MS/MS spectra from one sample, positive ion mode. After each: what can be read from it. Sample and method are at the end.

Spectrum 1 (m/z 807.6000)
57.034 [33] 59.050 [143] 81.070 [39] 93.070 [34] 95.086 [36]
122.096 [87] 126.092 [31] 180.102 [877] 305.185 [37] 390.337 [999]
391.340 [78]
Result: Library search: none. No formula scored well. Small ions: 122.096 C8H12N+, 59.050 C3H7O+. RT = 7.0 min

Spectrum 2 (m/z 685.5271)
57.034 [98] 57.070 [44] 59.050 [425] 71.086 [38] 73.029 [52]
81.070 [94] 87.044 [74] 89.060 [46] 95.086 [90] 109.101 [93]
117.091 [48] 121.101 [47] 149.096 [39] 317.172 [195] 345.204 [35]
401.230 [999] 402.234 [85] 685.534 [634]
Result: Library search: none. No formula scored well. Small ions: 109.101 C8H13+, 95.086 C7H11+, 81.070 C6H9+, 59.050 C3H7O+, 57.034 C3H5O+. RT = 7.2 min

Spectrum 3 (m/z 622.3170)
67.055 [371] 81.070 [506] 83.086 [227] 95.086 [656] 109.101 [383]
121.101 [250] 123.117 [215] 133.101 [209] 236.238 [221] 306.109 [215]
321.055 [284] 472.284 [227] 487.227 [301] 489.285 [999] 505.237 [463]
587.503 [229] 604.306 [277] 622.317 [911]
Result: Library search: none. Ranked ion formulas (unconfirmed): C39H44NO6+, score 0.37; C32H49NO9P+, score 0.33. Precursor loses H2O to 604.306. Small ions: 109.101 C8H13+, 95.086 C7H11+, 83.086 C6H11+, 81.070 C6H9+, 67.055 C5H7+. RT = 7.0 min

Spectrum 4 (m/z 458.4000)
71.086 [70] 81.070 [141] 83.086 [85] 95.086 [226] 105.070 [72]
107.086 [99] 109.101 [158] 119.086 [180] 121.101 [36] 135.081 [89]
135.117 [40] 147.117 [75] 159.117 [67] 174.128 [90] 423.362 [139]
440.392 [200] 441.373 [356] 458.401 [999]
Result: Fragments: 441.373 C30H49O2+, 119.086 C9H11+, 109.101 C8H13+, 95.086 C7H11+. Likely formula C30H51NO2 ([M+H]+, ion C30H52NO2+). RT = 7.1 min

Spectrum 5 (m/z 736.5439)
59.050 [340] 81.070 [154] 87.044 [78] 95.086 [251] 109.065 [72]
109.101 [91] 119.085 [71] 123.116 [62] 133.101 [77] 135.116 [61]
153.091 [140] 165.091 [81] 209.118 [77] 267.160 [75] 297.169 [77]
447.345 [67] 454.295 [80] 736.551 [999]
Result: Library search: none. Ranked ion formulas (unconfirmed): C39H79NO9P+, score 0.26. Small ions: 109.101 C8H13+, 95.086 C7H11+, 87.044 C4H7O2+, 81.070 C6H9+, 59.050 C3H7O+. RT = 7.2 min

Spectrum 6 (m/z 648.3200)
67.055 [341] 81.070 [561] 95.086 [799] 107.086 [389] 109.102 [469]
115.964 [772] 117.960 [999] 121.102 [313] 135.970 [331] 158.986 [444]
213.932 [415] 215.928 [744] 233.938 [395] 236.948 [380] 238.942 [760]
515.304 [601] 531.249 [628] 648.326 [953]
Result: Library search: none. No formula scored well. Small ions: 109.102 C8H13+, 107.086 C8H11+, 95.086 C7H11+, 81.070 C6H9+, 67.055 C5H7+. RT = 6.9 min

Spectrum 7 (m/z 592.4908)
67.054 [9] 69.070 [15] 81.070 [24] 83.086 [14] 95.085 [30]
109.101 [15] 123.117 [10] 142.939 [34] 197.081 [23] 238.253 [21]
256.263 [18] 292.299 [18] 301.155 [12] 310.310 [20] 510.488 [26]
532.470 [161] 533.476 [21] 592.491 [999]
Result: Likely formula C34H67NO5 ([M+Na]+, ion C34H67NNaO5+). Another ion of the same compound would help confirm this. RT = 7.3 min

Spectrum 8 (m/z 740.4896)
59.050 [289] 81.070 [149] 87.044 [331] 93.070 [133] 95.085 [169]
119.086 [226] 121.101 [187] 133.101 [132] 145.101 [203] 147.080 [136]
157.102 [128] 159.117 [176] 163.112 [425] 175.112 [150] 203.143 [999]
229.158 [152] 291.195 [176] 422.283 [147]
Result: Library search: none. Ranked ion formulas (unconfirmed): C40H71NO9P+, score 0.09. Small ions: 159.117 C12H15+, 145.101 C11H13+, 119.086 C9H11+, 87.044 C4H7O2+, 59.050 C3H7O+. RT = 6.9 min

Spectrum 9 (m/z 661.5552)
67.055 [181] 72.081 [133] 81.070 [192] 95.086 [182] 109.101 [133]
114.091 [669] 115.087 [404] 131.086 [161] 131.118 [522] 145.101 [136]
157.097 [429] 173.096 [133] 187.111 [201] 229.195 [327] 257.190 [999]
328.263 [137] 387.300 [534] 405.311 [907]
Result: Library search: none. No formula scored well. Small ions: 131.086 C10H11+, 115.087 C5H11N2O+, 95.086 C7H11+, 81.070 C6H9+, 67.055 C5H7+. RT = 6.8 min

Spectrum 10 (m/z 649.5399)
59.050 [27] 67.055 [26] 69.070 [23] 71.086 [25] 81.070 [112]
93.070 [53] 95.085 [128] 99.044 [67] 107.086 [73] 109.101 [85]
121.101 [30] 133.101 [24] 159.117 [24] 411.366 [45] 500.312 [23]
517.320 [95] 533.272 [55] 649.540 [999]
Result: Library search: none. No formula scored well. Small ions: 109.101 C8H13+, 107.086 C8H11+, 95.085 C7H11+, 93.070 C7H9+, 81.070 C6H9+. RT = 7.2 min

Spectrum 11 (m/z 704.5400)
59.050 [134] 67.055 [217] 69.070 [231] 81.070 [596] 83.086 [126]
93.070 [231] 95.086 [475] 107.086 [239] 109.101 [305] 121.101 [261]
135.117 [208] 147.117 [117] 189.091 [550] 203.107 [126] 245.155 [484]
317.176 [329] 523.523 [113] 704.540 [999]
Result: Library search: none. No formula scored well. Small ions: 109.101 C8H13+, 107.086 C8H11+, 95.086 C7H11+, 93.070 C7H9+, 81.070 C6H9+. RT = 7.0 min

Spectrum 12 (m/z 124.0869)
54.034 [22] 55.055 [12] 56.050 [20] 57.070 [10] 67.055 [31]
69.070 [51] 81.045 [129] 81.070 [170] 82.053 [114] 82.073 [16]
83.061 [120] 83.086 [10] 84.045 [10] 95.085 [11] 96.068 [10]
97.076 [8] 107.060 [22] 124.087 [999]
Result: The ion is C6H10N3+. RT = 7.3 min

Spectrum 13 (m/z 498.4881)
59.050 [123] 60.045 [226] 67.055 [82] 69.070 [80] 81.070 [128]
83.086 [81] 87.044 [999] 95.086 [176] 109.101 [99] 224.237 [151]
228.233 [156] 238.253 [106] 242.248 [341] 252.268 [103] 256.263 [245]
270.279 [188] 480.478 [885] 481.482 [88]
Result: Likely the lipid Cer 31:0;O2 (C31H63NO3, [M+H]+). RT = 6.8 min

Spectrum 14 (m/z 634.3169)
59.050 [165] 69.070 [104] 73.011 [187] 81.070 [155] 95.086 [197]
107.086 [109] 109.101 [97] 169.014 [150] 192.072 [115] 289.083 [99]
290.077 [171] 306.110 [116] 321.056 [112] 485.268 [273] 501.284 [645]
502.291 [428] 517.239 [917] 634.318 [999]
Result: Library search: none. No formula scored well. Small ions: 107.086 C8H11+, 95.086 C7H11+, 81.070 C6H9+, 69.070 C5H9+, 59.050 C3H7O+. RT = 6.7 min

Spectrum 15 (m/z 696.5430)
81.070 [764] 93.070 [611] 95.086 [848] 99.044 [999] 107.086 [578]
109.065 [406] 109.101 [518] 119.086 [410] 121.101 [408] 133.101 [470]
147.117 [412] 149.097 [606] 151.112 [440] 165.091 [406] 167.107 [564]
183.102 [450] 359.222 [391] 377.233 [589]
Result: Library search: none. Ranked ion formulas (unconfirmed): C40H74NO8+, score 0.42. Small ions: 149.097 C10H13O+, 107.086 C8H11+, 95.086 C7H11+, 93.070 C7H9+, 81.070 C6H9+. RT = 6.7 min

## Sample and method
Species: Homo sapiens
Instrument: Q Exactive
Preparation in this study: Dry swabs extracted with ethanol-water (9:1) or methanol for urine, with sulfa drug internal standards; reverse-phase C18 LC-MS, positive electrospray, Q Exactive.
Material: feces
Method: C18 positive ESI, Q Exactive
Extract: ethanol-water (9:1)
Clinical group: healthy
Project: Amerindians UrbanizationGradient
Accession: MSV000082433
